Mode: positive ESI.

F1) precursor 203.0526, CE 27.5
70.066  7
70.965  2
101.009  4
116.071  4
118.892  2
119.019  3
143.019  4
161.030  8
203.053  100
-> No annotation.

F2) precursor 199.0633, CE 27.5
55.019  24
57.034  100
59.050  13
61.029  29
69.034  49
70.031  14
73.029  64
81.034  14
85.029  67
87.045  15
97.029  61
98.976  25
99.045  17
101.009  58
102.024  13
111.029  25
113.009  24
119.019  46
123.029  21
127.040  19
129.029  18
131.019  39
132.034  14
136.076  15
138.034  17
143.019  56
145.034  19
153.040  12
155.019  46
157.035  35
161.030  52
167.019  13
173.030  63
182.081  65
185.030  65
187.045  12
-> Small ions: 136.076 C8H10NO+. Possible markers: 136.076 (tyrosine immonium).

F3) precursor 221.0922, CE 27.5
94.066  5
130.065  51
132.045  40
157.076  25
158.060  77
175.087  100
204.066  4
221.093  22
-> [M+H]+ of C11H12N2O3; best candidate, uncertain: Oxindolylalanine, NC(CC1C(=O)Nc2ccccc21)C(=O)O. Class: Indoles and derivatives.
Chance of each structure for C11H12N2O3 [M+H]+: 0.64 Oxindolylalanine, NC(CC1C(=O)Nc2ccccc21)C(=O)O; 0.04 O=C(O)C1CC2c3ccccc3NOC2N1; 0.04 2-(3-amino-2-oxo-3,4-dihydro-1H-quinolin-4-yl)acetic acid, NC1C(=O)Nc2ccccc2C1CC(=O)O; 0.03 O=C(O)C1CC2(O)c3ccccc3NC2N1; 0.25 other
Annotated peaks: 94.066 C6H8N+; 130.065 C9H8N+ (C2H5NO3 lost); 132.045 C8H6NO+ (C3H7NO2 lost); 157.076 C10H9N2+ (CH2O2 + H2O lost); 158.060 C10H8NO+ (CH5NO2 lost); 175.087 C10H11N2O+ (CH2O2 lost); 204.066 C11H10NO3+ (NH3 lost); 221.093 precursor

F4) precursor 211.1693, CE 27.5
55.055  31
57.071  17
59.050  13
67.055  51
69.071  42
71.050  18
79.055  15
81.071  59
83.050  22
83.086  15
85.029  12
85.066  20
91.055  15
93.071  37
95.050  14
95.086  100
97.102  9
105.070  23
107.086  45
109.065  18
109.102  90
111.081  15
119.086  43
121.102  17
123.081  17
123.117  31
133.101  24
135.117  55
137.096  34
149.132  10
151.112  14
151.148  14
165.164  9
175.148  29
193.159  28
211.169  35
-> Ion C13H23O2+, likely [M+H]+ of C13H22O2; structure open.
Annotated peaks: 55.055 C4H7+; 57.071 C4H9+; 59.050 C3H7O+; 67.055 C5H7+; 69.071 C5H9+; 71.050 C4H7O+; 79.055 C6H7+; 81.071 C6H9+; 83.050 C5H7O+; 83.086 C6H11+; 85.029 C4H5O2+; 85.066 C5H9O+; 91.055 C7H7+; 93.071 C7H9+; 95.050 C6H7O+; 95.086 C7H11+; 97.102 C7H13+; 105.070 C8H9+; 107.086 C8H11+; 109.065 C7H9O+; 109.102 C8H13+; 111.081 C7H11O+; 121.102 C9H13+ (C4H10O2 lost); 123.081 C8H11O+ (C5H12O lost); 123.117 C9H15+ (C4H8O2 lost); 133.101 C10H13+ (C3H10O2 lost); 135.117 C10H15+ (C3H8O2 lost); 137.096 C9H13O+ (C4H10O lost); 149.132 C11H17+ (C2H6O2 lost); 151.112 C10H15O+ (C3H8O lost); 151.148 C11H19+ (C2H4O2 lost); 165.164 C12H21+ (CH2O2 lost); 175.148 C13H19+ (2 H2O lost); 193.159 C13H21O+ (H2O lost); 211.169 precursor

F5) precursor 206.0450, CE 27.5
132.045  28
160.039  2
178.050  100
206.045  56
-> [M+H]+ of C10H7NO4; best candidate, uncertain: xanthurenic acid, O=C(O)c1cc(O)c2cccc(O)c2n1. Class: Quinolines and derivatives.
Chance of each structure for C10H7NO4 [M+H]+: 0.67 xanthurenic acid, O=C(O)c1cc(O)c2cccc(O)c2n1; 0.33 other
Annotated peaks: 132.045 C8H6NO+ (C2H2O3 lost); 178.050 C9H8NO3+ (CO lost); 206.045 precursor

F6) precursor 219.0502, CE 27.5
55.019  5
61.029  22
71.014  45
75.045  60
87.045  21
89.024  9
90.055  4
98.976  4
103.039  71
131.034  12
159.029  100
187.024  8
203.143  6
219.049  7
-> Ion C8H11O7+, likely [M+H]+ of C8H10O7; structure open.
Annotated peaks: 55.019 C3H3O+; 61.029 C2H5O2+; 71.014 C3H3O2+; 75.045 C3H7O2+; 87.045 C4H7O2+; 89.024 C3H5O3+; 103.039 C4H7O3+; 131.034 C5H7O4+ (C3H4O3 lost); 159.029 C6H7O5+ (C2H4O2 lost); 187.024 C7H7O6+ (CH4O lost); 219.049 precursor

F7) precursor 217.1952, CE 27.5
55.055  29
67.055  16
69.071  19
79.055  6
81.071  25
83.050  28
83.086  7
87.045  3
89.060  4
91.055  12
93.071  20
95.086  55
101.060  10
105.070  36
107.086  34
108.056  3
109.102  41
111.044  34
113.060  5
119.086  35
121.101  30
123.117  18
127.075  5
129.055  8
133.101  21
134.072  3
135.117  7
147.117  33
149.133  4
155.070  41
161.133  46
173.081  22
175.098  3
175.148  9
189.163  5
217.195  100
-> Ion formula probably C16H25+.
Annotated peaks: 55.055 C4H7+; 67.055 C5H7+; 69.071 C5H9+; 79.055 C6H7+; 81.071 C6H9+; 83.086 C6H11+; 91.055 C7H7+; 93.071 C7H9+; 95.086 C7H11+; 105.070 C8H9+; 107.086 C8H11+; 109.102 C8H13+; 119.086 C9H11+ (C7H14 lost); 121.101 C9H13+ (C7H12 lost); 123.117 C9H15+ (C7H10 lost); 133.101 C10H13+ (C6H12 lost); 135.117 C10H15+ (C6H10 lost); 147.117 C11H15+ (C5H10 lost); 149.133 C11H17+ (C5H8 lost); 161.133 C12H17+ (C4H8 lost); 175.148 C13H19+ (C3H6 lost); 189.163 C14H21+ (C2H4 lost); 217.195 precursor

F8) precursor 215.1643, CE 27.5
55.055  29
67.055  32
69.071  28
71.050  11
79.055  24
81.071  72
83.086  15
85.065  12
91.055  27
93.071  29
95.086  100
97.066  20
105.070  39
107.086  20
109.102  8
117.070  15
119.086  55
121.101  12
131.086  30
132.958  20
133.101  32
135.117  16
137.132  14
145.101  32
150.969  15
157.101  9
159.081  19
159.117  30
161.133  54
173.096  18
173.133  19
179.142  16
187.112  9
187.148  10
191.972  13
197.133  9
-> Ion C12H23O3+, likely [M+H]+ of C12H22O3; structure open.
Annotated peaks: 55.055 C4H7+; 67.055 C5H7+; 69.071 C5H9+; 71.050 C4H7O+; 79.055 C6H7+; 81.071 C6H9+; 83.086 C6H11+; 85.065 C5H9O+; 91.055 C7H7+; 93.071 C7H9+; 95.086 C7H11+; 97.066 C6H9O+; 105.070 C8H9+; 107.086 C8H11+; 109.102 C8H13+; 117.070 C9H9+ (C3H14O3 lost); 119.086 C9H11+ (C3H12O3 lost); 121.101 C9H13+ (C3H10O3 lost); 131.086 C10H11+ (C2H12O3 lost); 133.101 C10H13+ (C2H10O3 lost); 135.117 C10H15+ (C2H8O3 lost); 137.132 C10H17+ (C2H6O3 lost); 145.101 C11H13+ (CH10O3 lost); 161.133 C12H17+ (3 H2O lost)

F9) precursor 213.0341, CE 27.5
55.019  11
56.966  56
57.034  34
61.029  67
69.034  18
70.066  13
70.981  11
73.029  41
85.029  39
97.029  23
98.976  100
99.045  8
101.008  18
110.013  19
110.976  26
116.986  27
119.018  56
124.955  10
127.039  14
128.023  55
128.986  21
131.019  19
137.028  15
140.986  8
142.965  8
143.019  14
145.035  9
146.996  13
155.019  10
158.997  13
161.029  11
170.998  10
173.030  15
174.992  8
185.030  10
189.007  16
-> Small ions: 127.039 C6H7O3+, 99.045 C5H7O2+, 97.029 C5H5O2+.

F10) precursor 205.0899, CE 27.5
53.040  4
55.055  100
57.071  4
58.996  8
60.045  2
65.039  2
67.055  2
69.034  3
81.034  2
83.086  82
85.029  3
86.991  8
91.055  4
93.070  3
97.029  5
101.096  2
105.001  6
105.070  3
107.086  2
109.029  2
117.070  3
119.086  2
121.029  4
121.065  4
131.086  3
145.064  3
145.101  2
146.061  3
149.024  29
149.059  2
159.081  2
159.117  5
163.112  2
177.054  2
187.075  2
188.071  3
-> Ion formula probably C9H17O3S+.
Chance of each structure for C9H16O3S [M+H]+: 0.23 6-hydroxyhexyl 2-sulfanylprop-2-enoate, C=C(S)C(=O)OCCCCCCO; 0.77 other
Annotated peaks: 55.055 C4H7+; 57.071 C4H9+; 58.996 C2H3S+; 83.086 C6H11+; 86.991 C3H3OS+; 97.029 C5H5O2+; 105.001 C3H5O2S+

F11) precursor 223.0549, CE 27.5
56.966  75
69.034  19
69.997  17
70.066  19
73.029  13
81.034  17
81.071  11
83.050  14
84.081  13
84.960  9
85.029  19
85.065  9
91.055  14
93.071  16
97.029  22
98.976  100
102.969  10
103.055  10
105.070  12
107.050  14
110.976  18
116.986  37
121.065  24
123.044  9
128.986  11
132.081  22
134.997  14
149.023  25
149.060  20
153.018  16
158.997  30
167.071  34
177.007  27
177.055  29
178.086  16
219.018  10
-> Small ions: 132.081 C9H10N+, 123.044 C7H7O2+, 121.065 C8H9O+, 107.050 C7H7O+, 105.070 C8H9+, 97.029 C5H5O2+, 83.050 C5H7O+.

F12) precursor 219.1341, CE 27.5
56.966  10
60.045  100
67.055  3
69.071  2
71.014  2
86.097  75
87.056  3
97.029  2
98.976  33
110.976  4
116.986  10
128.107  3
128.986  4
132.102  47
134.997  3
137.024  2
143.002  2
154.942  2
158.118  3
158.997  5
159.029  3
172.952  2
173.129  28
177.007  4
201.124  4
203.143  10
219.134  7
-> Tentatively Serylleucine, CC(C)CC(NC(=O)C(N)CO)C(=O)O or a related isomer (C9H18N2O4, [M+H]+).
Chance of each structure for C9H18N2O4 [M+H]+: 0.62 Serylleucine, CC(C)CC(NC(=O)C(N)CO)C(=O)O; 0.05 Ser-Ile, CCC(C)C(NC(=O)C(N)CO)C(=O)O; 0.33 other
Annotated peaks: 60.045 C2H6NO+; 86.097 C5H12N+; 132.102 C6H14NO2+ (C3H5NO2 lost); 173.129 C8H17N2O2+ (CH2O2 lost); 201.124 C9H17N2O3+ (H2O lost); 219.134 precursor

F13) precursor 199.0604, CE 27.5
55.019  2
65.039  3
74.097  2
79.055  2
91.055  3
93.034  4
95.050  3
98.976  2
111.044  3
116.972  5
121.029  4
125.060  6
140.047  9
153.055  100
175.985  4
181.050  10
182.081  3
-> [M+H]+ of C9H10O5; best candidate, uncertain: Vanillylmandelic acid, COc1cc(C(O)C(=O)O)ccc1O.
Chance of each structure for C9H10O5 [M+H]+: 0.63 Vanillylmandelic acid, COc1cc(C(O)C(=O)O)ccc1O; 0.06 2-(2,4-dihydroxy-5-methoxyphenyl)acetic acid, COc1cc(CC(=O)O)c(O)cc1O; 0.05 2-(3,4-dihydroxy-5-methoxyphenyl)acetic acid, COc1cc(CC(=O)O)cc(O)c1O; 0.04 2-(2,5-dihydroxy-4-methoxyphenyl)acetic acid, COc1cc(O)c(CC(=O)O)cc1O; 0.22 other
Annotated peaks: 93.034 C6H5O+; 121.029 C7H5O2+ (C2H6O3 lost); 125.060 C7H9O2+ (C2H2O3 lost); 153.055 C8H9O3+ (CH2O2 lost); 181.050 C9H9O4+ (H2O lost)

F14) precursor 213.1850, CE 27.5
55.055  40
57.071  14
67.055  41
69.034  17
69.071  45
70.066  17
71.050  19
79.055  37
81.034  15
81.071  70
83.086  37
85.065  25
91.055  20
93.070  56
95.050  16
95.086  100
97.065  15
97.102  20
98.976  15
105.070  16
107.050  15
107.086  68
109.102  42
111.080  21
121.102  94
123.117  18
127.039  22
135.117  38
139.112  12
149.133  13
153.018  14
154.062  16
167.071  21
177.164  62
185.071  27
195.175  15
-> Precursor loses H2O to 195.175, 2 H2O to 177.164. Small ions: 139.112 C9H15O+, 123.117 C9H15+, 111.080 C7H11O+, 109.102 C8H13+, 97.102 C7H13+, 97.065 C6H9O+, 95.086 C7H11+, 83.086 C6H11+.

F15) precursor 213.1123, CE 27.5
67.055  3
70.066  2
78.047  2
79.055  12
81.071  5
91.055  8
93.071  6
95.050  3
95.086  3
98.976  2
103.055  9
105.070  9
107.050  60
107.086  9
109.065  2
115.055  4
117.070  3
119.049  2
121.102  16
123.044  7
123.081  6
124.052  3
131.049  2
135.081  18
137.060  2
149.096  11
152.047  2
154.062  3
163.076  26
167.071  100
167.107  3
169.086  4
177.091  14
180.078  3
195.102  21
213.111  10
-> [M+H]+ of C11H16O4; best candidate, uncertain: 4-(3-hydroxypropyl)-2,6-dimethoxyphenol, COc1cc(CCCO)cc(OC)c1O.
Chance of each structure for C11H16O4 [M+H]+: 0.64 4-(3-hydroxypropyl)-2,6-dimethoxyphenol, COc1cc(CCCO)cc(OC)c1O; 0.36 other
Annotated peaks: 79.055 C6H7+; 81.071 C6H9+; 91.055 C7H7+; 93.071 C7H9+; 103.055 C8H7+; 105.070 C8H9+; 107.050 C7H7O+; 107.086 C8H11+; 121.102 C9H13+ (C2H4O4 lost); 123.044 C7H7O2+ (C4H10O2 lost); 123.081 C8H11O+ (C3H6O3 lost); 135.081 C9H11O+ (C2H6O3 lost); 149.096 C10H13O+ (CH2O2 + H2O lost); 163.076 C10H11O2+ (CH6O2 lost); 167.071 C9H11O3+ (C2H6O lost); 169.086 C9H13O3+ (C2H4O lost); 177.091 C11H13O2+ (2 H2O lost); 195.102 C11H15O3+ (H2O lost); 213.111 precursor

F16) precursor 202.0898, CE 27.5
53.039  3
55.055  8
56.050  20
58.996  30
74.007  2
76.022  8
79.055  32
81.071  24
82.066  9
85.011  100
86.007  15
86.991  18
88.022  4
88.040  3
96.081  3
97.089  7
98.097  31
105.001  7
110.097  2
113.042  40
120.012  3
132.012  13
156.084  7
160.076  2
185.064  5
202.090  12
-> Ion C9H16NO2S+, likely [M+H]+ of C9H15NO2S; structure open. Class: Carboxylic acids and derivatives.
Chance of each structure for C9H15NO2S [M+H]+: 0.14 C=CCCCC1NC(C(=O)O)CS1 (in silico); 0.86 other
Annotated peaks: 55.055 C4H7+; 56.050 C3H6N+; 58.996 C2H3S+; 76.022 C2H6NS+; 79.055 C6H7+; 81.071 C6H9+; 82.066 C5H8N+; 85.011 C4H5S+; 86.007 C3H4NS+; 86.991 C3H3OS+; 98.097 C6H12N+; 105.001 C3H5O2S+ (C6H11N lost); 113.042 C6H9S+ (C3H7NO2 lost); 132.012 C4H6NO2S+ (C5H10 lost); 156.084 C8H14NS+ (CH2O2 lost); 185.064 C9H13O2S+ (NH3 lost); 202.090 precursor

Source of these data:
Source given for the study: Toxicodendron succedaneum
Mass spectrometer: Q Exactive
Dataset: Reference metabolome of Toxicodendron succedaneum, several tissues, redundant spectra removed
